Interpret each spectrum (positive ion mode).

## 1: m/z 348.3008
strong (>30%): 60.0563 128.1184 [C6H14N3+] 348.3007 [C21H38N3O+ (precursor)]
medium (5-30%): 67.0549 [C5H7+] 69.0705 [C5H9+] 72.0563 81.0704 [C6H9+] 84.0813 [C5H10N+] 93.0703 [C7H9+] 95.0860 [C7H11+] 105.0702 [C8H9+] 107.0859 [C8H11+] 109.1015 [C8H13+] 119.0858 [C9H11+] 121.1013 [C9H13+] 130.0864 147.1169 [C11H15+]
weak (<5%): 79.0547 91.0547 123.1168 126.1028 133.1013 135.1169 163.1483 217.0660 280.2387 [C16H30N3O+ (loss of C5H8)]
Call: Ion C21H38N3O+, likely [M+H]+ of C21H37N3O; structure open. Eluted at 534 s.

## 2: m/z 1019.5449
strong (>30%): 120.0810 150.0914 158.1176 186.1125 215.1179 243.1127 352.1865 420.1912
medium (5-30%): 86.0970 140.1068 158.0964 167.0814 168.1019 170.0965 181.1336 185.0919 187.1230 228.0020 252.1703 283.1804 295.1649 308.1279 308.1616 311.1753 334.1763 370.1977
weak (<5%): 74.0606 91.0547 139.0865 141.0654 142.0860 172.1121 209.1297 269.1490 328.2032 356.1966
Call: Small ions: 170.0965 C12H12N+, 158.1176 C8H16NO2+, 158.0964 C11H12N+, 150.0914 C9H12NO+, 120.0810 C8H10N+, 86.0970 C5H12N+. Formula: undetermined. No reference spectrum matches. Eluted at 539 s.

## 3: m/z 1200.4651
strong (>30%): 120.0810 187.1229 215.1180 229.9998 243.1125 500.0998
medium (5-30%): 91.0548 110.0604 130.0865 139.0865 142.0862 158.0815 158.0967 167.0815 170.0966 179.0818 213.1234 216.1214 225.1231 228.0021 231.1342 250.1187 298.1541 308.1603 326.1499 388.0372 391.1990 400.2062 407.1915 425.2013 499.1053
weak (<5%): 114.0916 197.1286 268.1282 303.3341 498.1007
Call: Small ions: 170.0966 C12H12N+, 167.0815 C8H11N2O2+, 158.0967 C11H12N+, 158.0815 C7H12NO3+, 142.0862 C7H12NO2+, 139.0865 C7H11N2O+, 130.0865 C6H12NO2+, 120.0810 C8H10N+, 110.0604 C6H8NO+, 91.0548 C7H7+. Formula: undetermined. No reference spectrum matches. Eluted at 540 s.

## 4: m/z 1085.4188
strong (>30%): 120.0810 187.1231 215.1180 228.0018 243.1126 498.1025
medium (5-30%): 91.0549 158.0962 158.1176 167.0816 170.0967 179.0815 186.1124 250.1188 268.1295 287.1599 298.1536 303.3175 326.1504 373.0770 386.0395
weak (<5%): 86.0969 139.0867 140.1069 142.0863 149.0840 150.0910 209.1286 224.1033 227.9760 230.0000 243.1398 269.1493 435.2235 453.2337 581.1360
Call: Small ions: 170.0967 C12H12N+, 167.0816 C8H11N2O2+, 158.1176 C8H16NO2+, 120.0810 C8H10N+. Formula: undetermined. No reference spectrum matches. Eluted at 534 s.

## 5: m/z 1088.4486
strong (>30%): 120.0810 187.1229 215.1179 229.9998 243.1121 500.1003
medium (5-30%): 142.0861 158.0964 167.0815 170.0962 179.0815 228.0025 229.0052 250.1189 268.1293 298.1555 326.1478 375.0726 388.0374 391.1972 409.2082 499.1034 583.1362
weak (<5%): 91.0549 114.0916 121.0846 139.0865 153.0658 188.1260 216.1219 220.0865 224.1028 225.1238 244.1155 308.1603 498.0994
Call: Small ions: 167.0815 C8H11N2O2+, 158.0964 C11H12N+, 120.0810 C8H10N+. Formula: undetermined. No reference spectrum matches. Eluted at 540 s.

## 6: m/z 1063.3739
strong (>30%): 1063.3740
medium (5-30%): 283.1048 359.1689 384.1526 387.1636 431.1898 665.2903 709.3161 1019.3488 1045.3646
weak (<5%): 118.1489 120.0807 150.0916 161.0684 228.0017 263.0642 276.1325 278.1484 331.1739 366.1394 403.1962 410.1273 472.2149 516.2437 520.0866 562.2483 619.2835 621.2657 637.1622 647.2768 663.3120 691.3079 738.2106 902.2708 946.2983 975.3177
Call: Precursor loses H2O to 1045.3646. Small ions: 150.0916 C9H12NO+, 120.0807 C8H10N+. Formula: undetermined. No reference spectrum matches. Eluted at 539 s.

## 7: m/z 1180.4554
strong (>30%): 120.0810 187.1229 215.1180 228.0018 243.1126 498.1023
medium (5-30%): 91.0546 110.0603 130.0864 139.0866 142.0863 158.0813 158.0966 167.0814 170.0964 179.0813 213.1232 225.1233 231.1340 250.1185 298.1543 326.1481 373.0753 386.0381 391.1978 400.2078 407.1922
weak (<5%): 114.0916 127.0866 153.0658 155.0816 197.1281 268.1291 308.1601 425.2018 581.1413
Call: Small ions: 170.0964 C12H12N+, 158.0966 C11H12N+, 158.0813 C7H12NO3+, 142.0863 C7H12NO2+, 139.0866 C7H11N2O+, 130.0864 C6H12NO2+, 120.0810 C8H10N+, 110.0603 C6H8NO+, 91.0546 C7H7+. Formula: undetermined. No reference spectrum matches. Eluted at 538 s.

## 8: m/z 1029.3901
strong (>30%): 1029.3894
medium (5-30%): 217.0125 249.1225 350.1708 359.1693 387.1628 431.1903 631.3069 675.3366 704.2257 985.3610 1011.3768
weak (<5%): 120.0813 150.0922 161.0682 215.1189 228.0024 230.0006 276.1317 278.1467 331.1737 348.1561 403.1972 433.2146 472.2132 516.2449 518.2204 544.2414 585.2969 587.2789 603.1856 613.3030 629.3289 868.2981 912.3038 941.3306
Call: Small ions: 150.0922 C9H12NO+, 120.0813 C8H10N+. Formula: undetermined. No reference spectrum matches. Eluted at 534 s.

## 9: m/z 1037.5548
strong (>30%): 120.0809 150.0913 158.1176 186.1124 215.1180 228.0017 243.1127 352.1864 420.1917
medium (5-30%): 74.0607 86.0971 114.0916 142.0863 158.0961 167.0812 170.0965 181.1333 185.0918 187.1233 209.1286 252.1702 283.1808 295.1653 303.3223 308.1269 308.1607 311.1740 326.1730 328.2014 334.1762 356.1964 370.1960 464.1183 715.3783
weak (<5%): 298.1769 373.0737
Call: Small ions: 170.0965 C12H12N+, 158.1176 C8H16NO2+, 150.0913 C9H12NO+, 142.0863 C7H12NO2+, 120.0809 C8H10N+, 114.0916 C6H12NO+, 86.0971 C5H12N+, 74.0607 C3H8NO+. Formula: undetermined. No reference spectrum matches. Eluted at 540 s.

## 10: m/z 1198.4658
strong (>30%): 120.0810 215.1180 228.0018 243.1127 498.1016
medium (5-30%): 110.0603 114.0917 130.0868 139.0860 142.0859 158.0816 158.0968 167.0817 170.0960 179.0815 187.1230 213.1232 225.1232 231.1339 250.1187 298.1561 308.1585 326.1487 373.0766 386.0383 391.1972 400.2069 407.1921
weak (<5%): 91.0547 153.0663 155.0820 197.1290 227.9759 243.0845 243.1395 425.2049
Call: Small ions: 167.0817 C8H11N2O2+, 158.0968 C11H12N+, 158.0816 C7H12NO3+, 130.0868 C6H12NO2+, 120.0810 C8H10N+, 114.0917 C6H12NO+, 110.0603 C6H8NO+. Formula: undetermined. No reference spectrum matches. Eluted at 540 s.

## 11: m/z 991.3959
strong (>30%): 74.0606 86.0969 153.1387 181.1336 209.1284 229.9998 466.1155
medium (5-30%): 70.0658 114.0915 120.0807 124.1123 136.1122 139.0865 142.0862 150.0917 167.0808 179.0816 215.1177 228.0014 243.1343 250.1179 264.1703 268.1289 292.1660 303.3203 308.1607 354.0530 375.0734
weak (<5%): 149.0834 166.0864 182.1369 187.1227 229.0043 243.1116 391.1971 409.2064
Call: Small ions: 153.1387 C9H17N2+, 150.0917 C9H12NO+, 142.0862 C7H12NO2+, 139.0865 C7H11N2O+, 136.1122 C9H14N+, 124.1123 C8H14N+, 120.0807 C8H10N+, 114.0915 C6H12NO+, 86.0969 C5H12N+, 74.0606 C3H8NO+, 70.0658 C4H8N+. Formula: undetermined. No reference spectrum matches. Eluted at 537 s.

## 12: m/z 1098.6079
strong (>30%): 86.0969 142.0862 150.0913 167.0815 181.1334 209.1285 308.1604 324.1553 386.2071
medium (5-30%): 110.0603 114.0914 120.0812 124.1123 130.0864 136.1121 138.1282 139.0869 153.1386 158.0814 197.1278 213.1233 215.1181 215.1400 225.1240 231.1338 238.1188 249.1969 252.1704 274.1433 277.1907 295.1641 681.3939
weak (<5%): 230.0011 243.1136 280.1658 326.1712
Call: Small ions: 167.0815 C8H11N2O2+, 158.0814 C7H12NO3+, 153.1386 C9H17N2+, 150.0913 C9H12NO+, 142.0862 C7H12NO2+, 139.0869 C7H11N2O+, 138.1282 C9H16N+, 136.1121 C9H14N+, 130.0864 C6H12NO2+, 124.1123 C8H14N+, 120.0812 C8H10N+, 114.0914 C6H12NO+, 110.0603 C6H8NO+, 86.0969 C5H12N+. Formula: undetermined. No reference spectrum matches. Eluted at 537 s.

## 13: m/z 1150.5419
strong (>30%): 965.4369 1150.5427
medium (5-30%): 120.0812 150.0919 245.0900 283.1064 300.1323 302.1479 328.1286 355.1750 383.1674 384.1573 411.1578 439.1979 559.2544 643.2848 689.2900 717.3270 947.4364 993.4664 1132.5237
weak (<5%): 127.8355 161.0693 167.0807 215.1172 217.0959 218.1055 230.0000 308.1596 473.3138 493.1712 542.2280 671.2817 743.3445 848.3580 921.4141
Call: Small ions: 150.0919 C9H12NO+, 120.0812 C8H10N+. Formula: undetermined. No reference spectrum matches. Eluted at 542 s.

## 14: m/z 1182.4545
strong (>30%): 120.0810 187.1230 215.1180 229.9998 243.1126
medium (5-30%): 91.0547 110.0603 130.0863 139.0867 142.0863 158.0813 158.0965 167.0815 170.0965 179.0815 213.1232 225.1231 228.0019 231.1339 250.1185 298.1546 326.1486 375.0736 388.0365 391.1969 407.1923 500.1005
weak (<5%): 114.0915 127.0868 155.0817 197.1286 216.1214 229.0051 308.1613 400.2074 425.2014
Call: Small ions: 170.0965 C12H12N+, 167.0815 C8H11N2O2+, 158.0965 C11H12N+, 158.0813 C7H12NO3+, 142.0863 C7H12NO2+, 139.0867 C7H11N2O+, 130.0863 C6H12NO2+, 120.0810 C8H10N+, 110.0603 C6H8NO+, 91.0547 C7H7+. Formula: undetermined. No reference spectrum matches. Eluted at 536 s.

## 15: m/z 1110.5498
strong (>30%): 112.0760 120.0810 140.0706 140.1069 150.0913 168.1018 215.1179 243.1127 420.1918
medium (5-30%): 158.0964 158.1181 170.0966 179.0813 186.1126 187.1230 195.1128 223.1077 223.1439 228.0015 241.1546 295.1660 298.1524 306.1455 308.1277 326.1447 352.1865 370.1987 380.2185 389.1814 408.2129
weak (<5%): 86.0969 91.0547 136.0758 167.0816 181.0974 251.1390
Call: Small ions: 170.0966 C12H12N+, 158.1181 C8H16NO2+, 158.0964 C11H12N+, 150.0913 C9H12NO+, 140.1069 C8H14NO+, 140.0706 C7H10NO2+, 120.0810 C8H10N+, 112.0760 C6H10NO+. Formula: undetermined. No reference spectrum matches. Eluted at 541 s.

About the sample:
Species: Rivularia sp.
MS platform: Q Exactive HF
Material: cyanobacterial biofilm crude extract
Project: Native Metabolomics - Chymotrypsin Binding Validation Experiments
